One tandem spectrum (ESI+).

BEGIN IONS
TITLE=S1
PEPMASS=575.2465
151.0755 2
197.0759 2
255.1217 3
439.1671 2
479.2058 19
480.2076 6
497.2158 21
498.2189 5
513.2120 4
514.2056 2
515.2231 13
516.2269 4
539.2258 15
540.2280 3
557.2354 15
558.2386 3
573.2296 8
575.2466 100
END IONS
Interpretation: Best ion formula, uncertain: C28H40NaO11+. Elutes at 4.0 min.
Assigned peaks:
- 151.0755 = C9H11O2+
- 255.1217 = C13H19O5+
- 479.2058 = C28H31O7+
- 497.2158 = C28H33O8+
- 515.2231 = C26H36NaO9+
- 557.2354 = C28H38NaO10+
- 575.2466 = C28H40NaO11+ precursor

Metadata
Organism: Curreya grandicipis
Instrument: impact HD
Preparation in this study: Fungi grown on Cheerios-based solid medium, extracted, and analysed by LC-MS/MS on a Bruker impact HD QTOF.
Medium: Cheerios-based medium
Material: fungal culture extract
Study: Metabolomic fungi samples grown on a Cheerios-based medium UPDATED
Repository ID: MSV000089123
